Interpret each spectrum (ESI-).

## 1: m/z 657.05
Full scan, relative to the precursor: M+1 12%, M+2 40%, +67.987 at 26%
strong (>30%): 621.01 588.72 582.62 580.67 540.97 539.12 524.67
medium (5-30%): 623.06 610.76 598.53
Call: Reads as inorganic or metal-containing ion. Confidence 0.65. tR 694 s. Energy setting: 35.

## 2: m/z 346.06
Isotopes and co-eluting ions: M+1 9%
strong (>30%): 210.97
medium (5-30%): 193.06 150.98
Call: Reads as inorganic or metal-containing ion. Confidence 0.65. tR 739 s. Energy setting: 35.

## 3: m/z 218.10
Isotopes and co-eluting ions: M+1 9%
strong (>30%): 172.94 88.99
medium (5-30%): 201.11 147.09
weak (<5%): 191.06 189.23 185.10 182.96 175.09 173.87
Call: Best ion formula, uncertain: C9H16NO5-. This scan alone may not settle the call. tR 1579 s. Energy setting: 35.

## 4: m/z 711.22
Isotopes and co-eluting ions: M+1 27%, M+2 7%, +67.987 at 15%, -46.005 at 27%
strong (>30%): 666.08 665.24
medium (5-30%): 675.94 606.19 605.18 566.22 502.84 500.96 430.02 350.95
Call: Best ion formula, uncertain: C25H43O23-. This ion alone may not settle the call. tR 1039 s. Energy setting: 35.

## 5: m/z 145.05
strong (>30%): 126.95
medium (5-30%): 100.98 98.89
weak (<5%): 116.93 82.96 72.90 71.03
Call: Best ion formula, uncertain: C6H9O4-. tR 1512 s. Energy setting: 35.

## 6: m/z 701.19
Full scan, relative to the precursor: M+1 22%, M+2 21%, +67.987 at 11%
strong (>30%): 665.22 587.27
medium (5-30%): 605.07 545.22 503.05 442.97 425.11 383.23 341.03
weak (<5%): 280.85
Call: Best ion formula, uncertain: C24H42ClO21-. This ion alone may not settle the call. tR 1078 s. Energy setting: 35.

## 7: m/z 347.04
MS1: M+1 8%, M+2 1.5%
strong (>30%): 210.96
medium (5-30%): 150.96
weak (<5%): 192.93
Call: Reads as inorganic or metal-containing ion. Confidence 0.65. tR 1120 s. Energy setting: 35.

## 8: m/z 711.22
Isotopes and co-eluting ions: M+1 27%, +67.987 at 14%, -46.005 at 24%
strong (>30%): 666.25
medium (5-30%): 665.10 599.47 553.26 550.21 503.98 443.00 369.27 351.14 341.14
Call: Best ion formula, uncertain: C25H43O23-. This ion alone may not settle the call. tR 1091 s. Energy setting: 35.

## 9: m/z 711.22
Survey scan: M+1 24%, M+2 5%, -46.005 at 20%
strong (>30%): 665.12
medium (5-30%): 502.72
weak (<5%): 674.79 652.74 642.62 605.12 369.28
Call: Best ion formula, uncertain: C25H43O23-. This ion alone may not settle the call. tR 1083 s. Energy setting: 35.

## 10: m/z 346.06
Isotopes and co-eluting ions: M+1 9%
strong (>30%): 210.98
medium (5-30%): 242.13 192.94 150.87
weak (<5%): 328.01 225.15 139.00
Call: Reads as inorganic or metal-containing ion. Confidence 0.65. tR 1083 s. Energy setting: 35.

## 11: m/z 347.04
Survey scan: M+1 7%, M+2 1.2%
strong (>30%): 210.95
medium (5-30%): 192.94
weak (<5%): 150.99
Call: Reads as inorganic or metal-containing ion. Confidence 0.65. tR 788 s. Energy setting: 35.

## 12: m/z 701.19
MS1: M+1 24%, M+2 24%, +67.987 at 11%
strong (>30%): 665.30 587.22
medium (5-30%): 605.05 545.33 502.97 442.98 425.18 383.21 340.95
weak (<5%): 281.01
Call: Best ion formula, uncertain: C24H42ClO21-. This ion alone may not settle the call. tR 1075 s. Energy setting: 35.

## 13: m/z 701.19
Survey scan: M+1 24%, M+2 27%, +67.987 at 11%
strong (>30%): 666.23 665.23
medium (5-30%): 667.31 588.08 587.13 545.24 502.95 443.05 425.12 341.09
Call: Best ion formula, uncertain: C24H42ClO21-. This ion alone may not settle the call. Confidence 0.61. tR 1073 s. Energy setting: 35.

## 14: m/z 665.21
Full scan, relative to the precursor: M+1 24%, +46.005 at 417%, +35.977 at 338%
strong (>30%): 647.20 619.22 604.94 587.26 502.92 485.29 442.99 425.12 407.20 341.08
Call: Best ion formula, uncertain: C24H41O21-. This scan alone may not settle the call. tR 1092 s. Energy setting: 35.

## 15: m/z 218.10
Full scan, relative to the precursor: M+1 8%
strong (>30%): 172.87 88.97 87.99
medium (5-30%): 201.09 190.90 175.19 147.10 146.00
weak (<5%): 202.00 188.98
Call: Best ion formula, uncertain: C9H16NO5-. This scan alone may not settle the call. tR 1576 s. Energy setting: 35.

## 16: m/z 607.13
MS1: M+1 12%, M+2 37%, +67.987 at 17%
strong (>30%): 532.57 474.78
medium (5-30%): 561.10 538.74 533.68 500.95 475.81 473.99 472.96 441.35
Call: Reads as inorganic or metal-containing ion. Confidence 0.65. tR 693 s. Energy setting: 35.

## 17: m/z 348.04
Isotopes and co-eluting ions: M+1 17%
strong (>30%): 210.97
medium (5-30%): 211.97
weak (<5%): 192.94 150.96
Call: Reads as inorganic or metal-containing ion. Confidence 0.65. tR 776 s. Energy setting: 35.

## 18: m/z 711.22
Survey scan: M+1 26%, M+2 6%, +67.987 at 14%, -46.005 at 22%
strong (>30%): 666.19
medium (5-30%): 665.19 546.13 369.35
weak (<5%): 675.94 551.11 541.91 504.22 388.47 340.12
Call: Best ion formula, uncertain: C25H43O23-. This ion alone may not settle the call. Confidence 0.82. tR 1042 s. Energy setting: 35.

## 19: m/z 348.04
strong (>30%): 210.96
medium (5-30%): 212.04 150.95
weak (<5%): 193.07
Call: Reads as inorganic or metal-containing ion. Confidence 0.65. The spectrum may be mixed. tR 774 s. Energy setting: 35.

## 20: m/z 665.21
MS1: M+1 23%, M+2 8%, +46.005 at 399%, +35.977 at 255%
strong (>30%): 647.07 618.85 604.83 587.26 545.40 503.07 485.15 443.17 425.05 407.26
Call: Best ion formula, uncertain: C24H41O21-. tR 1225 s. Energy setting: 35.

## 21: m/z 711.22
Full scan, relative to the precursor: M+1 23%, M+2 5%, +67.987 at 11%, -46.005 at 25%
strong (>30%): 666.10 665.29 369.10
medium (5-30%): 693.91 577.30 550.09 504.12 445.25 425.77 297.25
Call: Best ion formula, uncertain: C25H43O23-. This ion alone may not settle the call. tR 1089 s. Energy setting: 35.

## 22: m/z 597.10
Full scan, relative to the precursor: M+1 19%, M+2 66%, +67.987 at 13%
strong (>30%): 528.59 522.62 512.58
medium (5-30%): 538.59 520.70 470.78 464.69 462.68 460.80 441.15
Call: Reads as inorganic or metal-containing ion. Confidence 0.65. tR 689 s. Energy setting: 35.

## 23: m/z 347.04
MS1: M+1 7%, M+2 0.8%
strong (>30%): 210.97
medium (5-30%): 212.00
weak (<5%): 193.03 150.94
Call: Reads as inorganic or metal-containing ion. Confidence 0.65. tR 1123 s. Energy setting: 35.

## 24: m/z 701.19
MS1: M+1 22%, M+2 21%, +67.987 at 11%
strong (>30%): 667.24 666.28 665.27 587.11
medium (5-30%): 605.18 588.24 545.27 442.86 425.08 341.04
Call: Best ion formula, uncertain: C24H42ClO21-. This ion alone may not settle the call. tR 1079 s. Energy setting: 35.

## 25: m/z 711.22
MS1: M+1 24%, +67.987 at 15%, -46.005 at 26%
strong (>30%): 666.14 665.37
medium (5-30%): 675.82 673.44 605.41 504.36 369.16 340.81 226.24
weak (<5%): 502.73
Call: Best ion formula, uncertain: C25H43O23-. This ion alone may not settle the call. tR 1037 s. Energy setting: 35.

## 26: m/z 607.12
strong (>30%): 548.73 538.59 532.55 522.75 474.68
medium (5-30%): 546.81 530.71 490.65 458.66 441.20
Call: Reads as inorganic or metal-containing ion. Confidence 0.65. tR 690 s. Energy setting: 35.

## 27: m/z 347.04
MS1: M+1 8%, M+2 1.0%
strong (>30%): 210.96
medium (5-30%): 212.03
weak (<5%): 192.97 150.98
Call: Reads as inorganic or metal-containing ion. Confidence 0.65. tR 1124 s. Energy setting: 35.

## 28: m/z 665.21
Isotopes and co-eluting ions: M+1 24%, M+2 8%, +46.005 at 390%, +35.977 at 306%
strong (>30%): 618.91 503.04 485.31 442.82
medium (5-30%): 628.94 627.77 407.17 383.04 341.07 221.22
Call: Best ion formula, uncertain: C24H41O21-. This scan alone may not settle the call. tR 1036 s. Energy setting: 35.

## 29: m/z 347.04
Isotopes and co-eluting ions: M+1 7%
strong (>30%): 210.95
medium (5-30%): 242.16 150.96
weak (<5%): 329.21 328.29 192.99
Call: Reads as inorganic or metal-containing ion. Confidence 0.65. tR 1145 s. Energy setting: 35.

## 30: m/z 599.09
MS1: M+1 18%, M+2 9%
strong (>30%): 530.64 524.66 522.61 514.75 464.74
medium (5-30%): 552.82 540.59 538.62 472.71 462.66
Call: Reads as inorganic or metal-containing ion. Confidence 0.65. tR 691 s. Energy setting: 35.

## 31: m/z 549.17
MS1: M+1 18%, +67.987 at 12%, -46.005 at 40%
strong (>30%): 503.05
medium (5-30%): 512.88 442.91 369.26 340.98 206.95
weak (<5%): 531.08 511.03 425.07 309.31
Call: Best ion formula, uncertain: C19H33O18-. tR 907 s. Energy setting: 35.

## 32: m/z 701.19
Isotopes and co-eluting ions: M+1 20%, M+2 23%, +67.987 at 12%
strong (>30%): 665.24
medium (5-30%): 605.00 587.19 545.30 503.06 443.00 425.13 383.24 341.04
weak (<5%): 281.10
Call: Best ion formula, uncertain: C24H42ClO21-. This ion alone may not settle the call. tR 1081 s. Energy setting: 35.

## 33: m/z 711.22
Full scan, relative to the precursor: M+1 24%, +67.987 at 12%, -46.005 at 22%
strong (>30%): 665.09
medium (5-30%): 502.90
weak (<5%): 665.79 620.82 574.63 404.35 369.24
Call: Best ion formula, uncertain: C25H43O23-. This ion alone may not settle the call. tR 1085 s. Energy setting: 35.

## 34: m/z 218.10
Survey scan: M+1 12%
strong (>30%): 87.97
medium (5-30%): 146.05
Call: Best ion formula, uncertain: C9H16NO5-. This scan alone may not settle the call. tR 1581 s. Energy setting: 35.

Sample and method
Listed for the study as a whole: food metagenome, blank sample
Instrument: LTQ-FT (Thermo Fisher Scientific)
Sample: food: Pork sausage Vienna; organism: food metagenome
Study: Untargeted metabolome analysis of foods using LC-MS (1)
